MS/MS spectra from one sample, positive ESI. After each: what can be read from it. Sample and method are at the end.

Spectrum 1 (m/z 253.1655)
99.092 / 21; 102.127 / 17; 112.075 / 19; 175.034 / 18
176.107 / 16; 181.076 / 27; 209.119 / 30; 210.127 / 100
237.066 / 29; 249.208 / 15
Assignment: Small ions: 102.127 C6H16N+, 99.092 C5H11N2+. No confident formula. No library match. RT = 109 s

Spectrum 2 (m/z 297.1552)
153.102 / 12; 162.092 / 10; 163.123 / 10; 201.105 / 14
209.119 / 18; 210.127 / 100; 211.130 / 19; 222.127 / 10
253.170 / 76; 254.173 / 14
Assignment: Candidate ion formulas, none certain: C18H21N2O2+, score 0.08. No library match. RT = 111 s

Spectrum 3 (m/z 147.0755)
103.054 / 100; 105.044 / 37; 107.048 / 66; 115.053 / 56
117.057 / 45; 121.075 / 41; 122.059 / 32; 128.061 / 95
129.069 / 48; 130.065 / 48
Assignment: Likely formula C5H10N2O3 ([M+H]+, ion C5H11N2O3+). Some main peaks are unassigned, so the spectrum may be mixed. RT = 116 s

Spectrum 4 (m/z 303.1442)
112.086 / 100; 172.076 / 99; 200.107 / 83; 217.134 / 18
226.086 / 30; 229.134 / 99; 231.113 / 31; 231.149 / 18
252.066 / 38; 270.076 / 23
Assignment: Likely calcium adduct ion: CaC13H27O5+. Confidence 0.55. RT = 121 s

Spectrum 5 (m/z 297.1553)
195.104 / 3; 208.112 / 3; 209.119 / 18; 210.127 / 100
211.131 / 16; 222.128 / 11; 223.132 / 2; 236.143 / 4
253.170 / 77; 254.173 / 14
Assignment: Candidate ion formulas, none certain: C18H21N2O2+, score 0.15. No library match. RT = 125 s

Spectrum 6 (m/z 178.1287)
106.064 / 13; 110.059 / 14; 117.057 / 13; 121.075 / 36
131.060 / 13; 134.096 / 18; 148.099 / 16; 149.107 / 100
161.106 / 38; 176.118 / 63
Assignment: No confident formula. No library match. RT = 125 s

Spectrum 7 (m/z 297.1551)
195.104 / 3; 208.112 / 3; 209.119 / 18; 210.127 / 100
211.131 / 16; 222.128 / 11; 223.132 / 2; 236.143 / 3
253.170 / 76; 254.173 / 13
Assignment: Candidate ion formulas, none certain: C18H21N2O2+, score 0.15. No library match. RT = 129 s

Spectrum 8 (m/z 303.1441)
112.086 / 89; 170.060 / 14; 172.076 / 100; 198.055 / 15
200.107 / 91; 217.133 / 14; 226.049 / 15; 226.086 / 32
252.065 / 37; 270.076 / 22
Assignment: Likely calcium adduct ion: CaC13H27O5+. Confidence 0.55. RT = 130 s

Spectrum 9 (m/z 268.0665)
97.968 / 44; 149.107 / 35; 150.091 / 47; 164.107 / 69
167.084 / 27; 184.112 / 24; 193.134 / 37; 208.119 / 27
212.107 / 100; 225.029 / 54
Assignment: No confident formula. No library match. RT = 133 s

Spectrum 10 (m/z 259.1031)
115.055 / 9 <C9H7+ loss of C5H8N2O3>; 156.102 / 11; 168.081 / 14 <C12H10N+ loss of C2H5NO3>; 169.088 / 18
170.096 / 100 <C12H12N+ loss of C2H3NO3>; 171.101 / 15; 198.112 / 13; 213.139 / 10
241.097 / 46 <C14H13N2O2+ loss of H2O>; 242.101 / 10
Assignment: Likely formula C14H14N2O3 ([M+H]+, ion C14H15N2O3+). A better scan would help confirm this. Confidence 0.86. RT = 137 s.
Candidates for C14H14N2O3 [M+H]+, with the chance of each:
- CC1CCc2ccc(N)c3c(=O)c(C(=O)O)cn1c23 (7%)
- O=C(O)c1cccc2c(=O)n3c(nc12)CCCCC3 (in silico) (5%)
- CC1CCc2cc(N)cc3c(=O)c(C(=O)O)cn1c23 (4%)
- other (84%)

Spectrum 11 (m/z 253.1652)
168.081 / 11 <C12H10N+ loss of C5H11N>; 169.088 / 9; 170.096 / 100 <C12H12N+ loss of C5H9N>; 194.097 / 8 <C14H12N+ loss of C3H9N>
208.111 / 14 <C15H14N+ loss of C2H7N>; 209.120 / 22; 210.127 / 82 <C15H16N+ loss of C2H5N>; 211.131 / 13
213.139 / 16 <C14H17N2+ loss of C3H4>; 222.127 / 12 <C16H16N+ loss of CH5N>
Assignment: Likely formula C17H20N2 ([M+H]+, ion C17H21N2+). Confidence 0.75. RT = 140 s

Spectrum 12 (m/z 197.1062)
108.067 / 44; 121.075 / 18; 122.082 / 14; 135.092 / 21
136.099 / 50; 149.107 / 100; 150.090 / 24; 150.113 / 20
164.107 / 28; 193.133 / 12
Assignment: Candidate ion formulas, none certain: C13H13N2+, score 0.79. Top candidate: [M+H]+ of C13H12N2. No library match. RT = 144 s

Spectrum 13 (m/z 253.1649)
168.081 / 9 <C12H10N+ loss of C5H11N>; 169.089 / 9; 170.096 / 83 <C12H12N+ loss of C5H9N>; 196.111 / 8 <C14H14N+ loss of C3H7N>
208.112 / 7 <C15H14N+ loss of C2H7N>; 209.120 / 25; 210.127 / 100 <C15H16N+ loss of C2H5N>; 211.131 / 15
213.139 / 15 <C14H17N2+ loss of C3H4>; 222.127 / 16 <C16H16N+ loss of CH5N>
Assignment: Likely formula C17H20N2 ([M+H]+, ion C17H21N2+). Confidence 0.75. RT = 145 s

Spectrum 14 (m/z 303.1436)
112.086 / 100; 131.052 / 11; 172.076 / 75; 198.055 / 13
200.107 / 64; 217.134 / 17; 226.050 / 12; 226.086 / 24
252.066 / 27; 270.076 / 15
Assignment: Likely calcium adduct ion: CaC13H27O5+. Confidence 0.55. RT = 145 s

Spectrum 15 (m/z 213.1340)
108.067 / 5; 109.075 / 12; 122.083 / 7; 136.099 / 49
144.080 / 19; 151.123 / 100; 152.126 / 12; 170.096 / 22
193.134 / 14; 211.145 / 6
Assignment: Small ions: 151.123 C9H15N2+. No confident formula. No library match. RT = 151 s

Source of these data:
Species: Photorhabdus or Xenorhabdus
Mass spectrometer: impact
Preparation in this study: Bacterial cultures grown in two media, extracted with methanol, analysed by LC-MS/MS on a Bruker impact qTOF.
Method: Bruker impact qTOF LC-MS/MS
Extract: methanol
Material: bacterial culture extract
Dataset: PhotoXeno Thai screen
Accession: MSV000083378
